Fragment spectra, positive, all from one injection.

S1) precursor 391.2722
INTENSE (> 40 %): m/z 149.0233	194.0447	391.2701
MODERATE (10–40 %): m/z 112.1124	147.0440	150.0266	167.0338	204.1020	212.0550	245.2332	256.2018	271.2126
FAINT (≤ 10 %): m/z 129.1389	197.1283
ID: By mass alone: 129.1389 C7H17N2+, 112.1124 C7H14N+. Tentative formulas, best first: C21H35N4O3+ (score 0.28, explains 80%). Retention time: 0.6 min.

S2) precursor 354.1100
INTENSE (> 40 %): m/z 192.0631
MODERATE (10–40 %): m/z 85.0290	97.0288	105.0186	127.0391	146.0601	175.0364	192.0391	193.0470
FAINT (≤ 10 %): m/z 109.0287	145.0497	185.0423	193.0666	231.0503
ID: By mass alone: 109.0287 C6H5O2+, 105.0186 C3H5O4+, 97.0288 C5H5O2+, 85.0290 C4H5O2+. Retention time: 0.8 min.

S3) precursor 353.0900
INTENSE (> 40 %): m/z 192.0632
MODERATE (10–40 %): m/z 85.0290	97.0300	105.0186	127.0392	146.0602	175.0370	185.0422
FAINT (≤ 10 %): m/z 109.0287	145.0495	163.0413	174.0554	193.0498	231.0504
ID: By mass alone: 109.0287 C6H5O2+, 105.0186 C3H5O4+, 85.0290 C4H5O2+. Retention time: 0.8 min.

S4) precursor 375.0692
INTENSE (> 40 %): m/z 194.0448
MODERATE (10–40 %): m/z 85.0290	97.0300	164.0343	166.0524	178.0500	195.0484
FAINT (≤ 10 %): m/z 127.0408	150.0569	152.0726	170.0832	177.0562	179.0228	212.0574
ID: Tentative composition C16H16NaO9+. Another ion of the same compound would help confirm this. Much of the strong signal is not assigned to this ion. Retention time: 0.9 min.

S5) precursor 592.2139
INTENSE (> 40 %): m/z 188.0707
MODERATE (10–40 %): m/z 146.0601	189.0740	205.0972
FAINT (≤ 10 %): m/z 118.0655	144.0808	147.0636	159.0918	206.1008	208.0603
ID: Tentative formulas, best first: C27H34N3O12+ (score 0.20, explains 94%). Retention time: 1.2 min.

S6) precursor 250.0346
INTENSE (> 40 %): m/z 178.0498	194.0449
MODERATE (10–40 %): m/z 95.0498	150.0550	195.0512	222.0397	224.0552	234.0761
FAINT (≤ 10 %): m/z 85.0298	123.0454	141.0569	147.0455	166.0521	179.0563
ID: Ion C11H8NO6+, likely [M+H]+ of C11H7NO6; structure open. (p = 0.73). Retention time: 1.4 min.
Annotated peaks: 150.0550 C8H8NO2+ (loss of C3O4) | 178.0498 C9H8NO3+ (loss of C2O3) | 194.0449 C9H8NO4+ (loss of C2O2) | 222.0397 C10H8NO5+ (loss of CO)

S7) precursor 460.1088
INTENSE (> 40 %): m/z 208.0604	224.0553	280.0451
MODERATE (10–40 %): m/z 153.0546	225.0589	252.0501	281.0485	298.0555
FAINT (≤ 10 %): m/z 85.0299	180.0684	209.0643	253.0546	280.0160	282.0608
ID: Mass differences fit C6H10O5 to 298.0555, C6H12O6 to 280.0451. Retention time: 1.5 min.

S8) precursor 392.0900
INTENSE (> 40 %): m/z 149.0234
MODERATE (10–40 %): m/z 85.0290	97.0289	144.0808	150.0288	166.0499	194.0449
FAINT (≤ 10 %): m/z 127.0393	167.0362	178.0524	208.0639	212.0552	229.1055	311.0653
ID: By mass alone: 144.0808 C10H10N+, 97.0289 C5H5O2+, 85.0290 C4H5O2+. Retention time: 1.5 min.

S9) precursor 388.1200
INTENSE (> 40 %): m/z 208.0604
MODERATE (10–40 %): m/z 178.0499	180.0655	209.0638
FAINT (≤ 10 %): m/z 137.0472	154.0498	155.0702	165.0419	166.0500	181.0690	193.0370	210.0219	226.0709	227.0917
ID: Tentative formulas, best first: C20H22NO5S+ (score 0.32, explains 100%). Retention time: 2.0 min.

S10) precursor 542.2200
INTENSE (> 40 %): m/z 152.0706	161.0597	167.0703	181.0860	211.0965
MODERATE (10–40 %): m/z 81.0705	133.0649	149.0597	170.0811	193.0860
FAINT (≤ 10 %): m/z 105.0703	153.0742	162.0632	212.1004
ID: By mass alone: 105.0703 C8H9+, 81.0705 C6H9+. Retention time: 2.0 min.

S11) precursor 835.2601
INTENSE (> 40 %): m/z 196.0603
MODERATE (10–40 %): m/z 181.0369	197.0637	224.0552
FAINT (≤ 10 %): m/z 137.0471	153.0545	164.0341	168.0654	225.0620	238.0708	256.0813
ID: Ion C34H47N2O22+, likely [2M+H]+ of C17H23NO11; structure open. Another ion of the same compound would help confirm this. (p = 0.76). Retention time: 2.2 min.
Annotated peaks: 153.0545 C8H9O3+ | 181.0369 C8H7NO4+• | 196.0603 C9H10NO4+ | 224.0552 C10H10NO5+ | 225.0620 C7H13O8+ | 238.0708 C11H12NO5+ | 256.0813 C11H14NO6+

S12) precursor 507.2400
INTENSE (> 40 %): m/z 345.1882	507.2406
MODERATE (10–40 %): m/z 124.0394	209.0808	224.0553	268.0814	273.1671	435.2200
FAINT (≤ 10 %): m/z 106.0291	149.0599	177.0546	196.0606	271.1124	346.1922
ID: Mass differences fit C6H10O5 to 345.1882. Retention time: 2.6 min.

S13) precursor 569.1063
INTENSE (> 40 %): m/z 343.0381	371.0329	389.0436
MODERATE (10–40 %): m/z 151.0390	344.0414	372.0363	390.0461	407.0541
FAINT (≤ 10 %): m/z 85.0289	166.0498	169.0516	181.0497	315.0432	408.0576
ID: Mass differences fit C6H10O5 to 407.0541, C6H12O6 to 389.0436. By mass alone: 85.0289 C4H5O2+. Retention time: 2.6 min.

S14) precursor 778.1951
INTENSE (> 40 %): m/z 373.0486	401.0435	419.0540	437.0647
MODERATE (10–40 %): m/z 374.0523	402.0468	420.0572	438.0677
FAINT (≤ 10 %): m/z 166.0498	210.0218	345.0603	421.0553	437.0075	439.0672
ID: Tentative composition C32H41ClNO19+. (p = 0.51). Retention time: 2.6 min.
Annotated peaks: 166.0498 C8H8NO3+ | 437.0647 C20H18ClO9+

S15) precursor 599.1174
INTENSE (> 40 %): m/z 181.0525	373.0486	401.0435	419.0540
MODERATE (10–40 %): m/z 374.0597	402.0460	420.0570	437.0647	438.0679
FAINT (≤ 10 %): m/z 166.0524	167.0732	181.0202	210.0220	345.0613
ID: Mass differences fit C6H10O5 to 437.0647, C6H12O6 to 419.0540. Retention time: 2.6 min.

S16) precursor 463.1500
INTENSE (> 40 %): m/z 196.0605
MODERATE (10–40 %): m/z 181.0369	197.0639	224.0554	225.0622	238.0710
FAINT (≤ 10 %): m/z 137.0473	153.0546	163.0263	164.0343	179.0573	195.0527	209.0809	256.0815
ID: Tentative formulas, best first: C17H27N4O9S+ (score 0.13, explains 100%). Retention time: 2.7 min.

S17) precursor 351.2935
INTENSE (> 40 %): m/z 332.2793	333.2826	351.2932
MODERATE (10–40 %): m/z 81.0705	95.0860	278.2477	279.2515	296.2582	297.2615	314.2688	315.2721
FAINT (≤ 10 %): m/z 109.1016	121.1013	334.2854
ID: Ion C18H40NO5+, likely [M+H]+ of C18H39NO5; structure open. The selected precursor is its M+1 isotope peak. (p = 0.77). Retention time: 2.7 min.

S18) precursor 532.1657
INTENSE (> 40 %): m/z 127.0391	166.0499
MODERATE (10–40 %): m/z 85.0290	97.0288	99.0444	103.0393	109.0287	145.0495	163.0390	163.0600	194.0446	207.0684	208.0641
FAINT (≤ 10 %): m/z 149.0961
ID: Ion C22H30NO14+, likely [M+H]+ of C22H29NO14; structure open. (p = 0.85). Retention time: 2.7 min.
Annotated peaks: 85.0290 C4H5O2+ | 97.0288 C5H5O2+ | 99.0444 C5H7O2+ | 103.0393 C4H7O3+ | 109.0287 C6H5O2+ | 127.0391 C6H7O3+ | 145.0495 C6H9O4+ | 149.0961 C10H13O+ | 163.0390 C9H7O3+ | 163.0600 C6H11O5+ | 166.0499 C8H8NO3+ | 194.0446 C9H8NO4+ | 207.0684 C14H9NO+•

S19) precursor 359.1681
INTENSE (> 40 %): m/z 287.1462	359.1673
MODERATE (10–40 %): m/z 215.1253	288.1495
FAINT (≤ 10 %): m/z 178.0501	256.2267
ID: Ion C15H28NaO8+, likely [M+Na]+ of C15H28O8; structure open. Another ion of the same compound would help confirm this. (p = 0.83). Retention time: 3.0 min.
Annotated peaks: 215.1253 C9H20NaO4+ (loss of C6H8O4) | 287.1462 C12H24NaO6+ (loss of C3H4O2) | 359.1673 C15H28NaO8+ (precursor)

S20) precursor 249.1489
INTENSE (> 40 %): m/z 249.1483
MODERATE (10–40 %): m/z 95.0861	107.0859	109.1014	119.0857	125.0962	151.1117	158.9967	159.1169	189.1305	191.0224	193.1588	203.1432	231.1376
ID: The ion is C15H21O3+. Retention time: 3.0 min.

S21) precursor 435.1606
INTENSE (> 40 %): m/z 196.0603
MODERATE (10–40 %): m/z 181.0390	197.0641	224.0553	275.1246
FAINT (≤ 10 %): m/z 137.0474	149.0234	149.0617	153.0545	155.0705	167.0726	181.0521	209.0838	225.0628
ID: Ion C17H27N2O11+, likely [M+NH4]+ of C17H23NO11; structure open. (p = 0.90). Retention time: 3.1 min.
Annotated peaks: 149.0234 C8H5O3+ | 153.0545 C8H9O3+ | 155.0705 C8H11O3+ | 196.0603 C9H10NO4+ | 224.0553 C10H10NO5+ | 275.1246 C11H19N2O6+ (loss of C6H8O5)
Possible structures for C17H23NO11 [M+NH4]+ (probability): HDM2BOA-glucoside, COc1ccc2c(c1OC)OC(OC1OC(CO)C(O)C(O)C1O)C(=O)N2OC 48% | other 52%

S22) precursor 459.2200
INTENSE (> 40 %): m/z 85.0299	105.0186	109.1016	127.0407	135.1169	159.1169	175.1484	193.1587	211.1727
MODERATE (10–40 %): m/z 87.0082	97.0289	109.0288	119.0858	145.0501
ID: The ion is C22H35O10+. Likely class: Fatty Acyls. (p = 1.00). Retention time: 3.1 min.
Annotated peaks: 87.0082 C3H3O3+ | 97.0289 C5H5O2+ | 105.0186 C3H5O4+ | 109.0288 C6H5O2+ | 109.1016 C8H13+ | 119.0858 C9H11+ | 135.1169 C10H15+ | 145.0501 C6H9O4+ | 159.1169 C12H15+ | 175.1484 C13H19+ | 193.1587 C13H21O+

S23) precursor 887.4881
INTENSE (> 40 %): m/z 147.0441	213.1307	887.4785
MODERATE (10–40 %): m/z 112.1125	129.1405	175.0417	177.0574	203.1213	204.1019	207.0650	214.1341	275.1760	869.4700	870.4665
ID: Mass differences fit NH3 to 870.4665. By mass alone: 112.1125 C7H14N+. Retention time: 3.2 min.

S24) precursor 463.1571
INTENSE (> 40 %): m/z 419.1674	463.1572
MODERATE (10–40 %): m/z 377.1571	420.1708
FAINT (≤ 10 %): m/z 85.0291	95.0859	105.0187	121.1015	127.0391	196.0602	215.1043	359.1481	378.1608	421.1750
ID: Ion C21H28NaO10+, likely [M+Na]+ of C21H28O10; structure open. (p = 0.83). Retention time: 3.3 min.
Annotated peaks: 215.1043 C12H16NaO2+ | 377.1571 C18H26NaO7+ (loss of C3H2O3) | 419.1674 C20H28NaO8+ (loss of CO2) | 463.1572 C21H28NaO10+ (precursor)

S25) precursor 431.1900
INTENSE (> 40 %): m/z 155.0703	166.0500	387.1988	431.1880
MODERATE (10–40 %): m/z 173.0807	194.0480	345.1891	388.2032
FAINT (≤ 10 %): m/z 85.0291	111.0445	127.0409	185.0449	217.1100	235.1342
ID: Ion C18H32NaO10+, likely [M+Na]+ of C18H32O10; structure open. Another ion of the same compound would help confirm this. (p = 0.88). Retention time: 3.3 min.
Annotated peaks: 85.0291 C4H5O2+ | 111.0445 C6H7O2+ | 155.0703 C8H11O3+ | 173.0807 C8H13O4+ | 185.0449 C8H9O5+ | 235.1342 C14H19O3+ (loss of C4H13NaO7) | 345.1891 C15H30NaO7+ (loss of C3H2O3) | 387.1988 C17H32NaO8+ (loss of CO2) | 431.1880 C18H32NaO10+ (precursor)

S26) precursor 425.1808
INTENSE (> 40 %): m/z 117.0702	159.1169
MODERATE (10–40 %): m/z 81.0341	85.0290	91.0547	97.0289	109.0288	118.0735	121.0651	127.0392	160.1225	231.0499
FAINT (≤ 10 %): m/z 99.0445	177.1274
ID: Tentative composition C21H29O9+. (p = 0.87). Retention time: 3.4 min.
Annotated peaks: 81.0341 C5H5O+ | 85.0290 C4H5O2+ | 91.0547 C7H7+ | 97.0289 C5H5O2+ | 99.0445 C5H7O2+ | 109.0288 C6H5O2+ | 117.0702 C9H9+ | 121.0651 C8H9O+ | 127.0392 C6H7O3+ | 159.1169 C12H15+ | 177.1274 C12H17O+ | 231.0499 C9H11O7+ (loss of C12H18O2)

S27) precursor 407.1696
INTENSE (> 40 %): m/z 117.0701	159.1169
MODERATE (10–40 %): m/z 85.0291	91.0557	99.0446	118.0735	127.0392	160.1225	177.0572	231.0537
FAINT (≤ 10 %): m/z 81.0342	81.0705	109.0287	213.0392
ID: Tentative composition C21H27O8+. (p = 0.51). Retention time: 3.4 min.
Annotated peaks: 81.0342 C5H5O+ | 81.0705 C6H9+ | 85.0291 C4H5O2+ | 99.0446 C5H7O2+ | 109.0287 C6H5O2+ | 117.0701 C9H9+ | 127.0392 C6H7O3+ | 159.1169 C12H15+ | 213.0392 C9H9O6+ (loss of C12H18O2)

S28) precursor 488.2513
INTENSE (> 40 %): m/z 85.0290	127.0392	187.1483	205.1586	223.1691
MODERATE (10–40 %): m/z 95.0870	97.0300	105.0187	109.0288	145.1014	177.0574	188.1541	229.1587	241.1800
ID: Ion C23H38NO10+, likely [M+NH4]+ of C23H34O10; structure open. (p = 0.89). Retention time: 3.4 min.
Annotated peaks: 85.0290 C4H5O2+ | 105.0187 C3H5O4+ | 109.0288 C6H5O2+ | 127.0392 C6H7O3+ | 145.1014 C11H13+ | 177.0574 C13H7N+• | 187.1483 C14H19+ | 205.1586 C14H21O+ | 223.1691 C14H23O2+ | 229.1587 C16H21O+ | 241.1800 C14H25O3+

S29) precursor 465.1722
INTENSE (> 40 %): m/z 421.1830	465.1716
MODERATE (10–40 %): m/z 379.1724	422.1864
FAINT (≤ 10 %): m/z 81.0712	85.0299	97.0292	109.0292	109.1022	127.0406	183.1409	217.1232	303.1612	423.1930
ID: Tentative composition C21H30NaO10+. (p = 0.61). Retention time: 3.4 min.
Annotated peaks: 97.0292 C5H5O2+ | 109.0292 C6H5O2+ | 109.1022 C8H13+ | 217.1232 C14H17O2+ | 303.1612 C18H23O4+ (loss of C3H7NaO6) | 379.1724 C18H28NaO7+ (loss of C3H2O3) | 421.1830 C20H30NaO8+ (loss of CO2) | 465.1716 C21H30NaO10+ (precursor)

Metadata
Organism or sample type: Zea mays
Instrument: Q-Exactive
Method: Q-Exactive LC-MS/MS
Health: healthy
Study: 3D-Maize I
Keywords: Maize, Metabolomics, LC-MS/MS
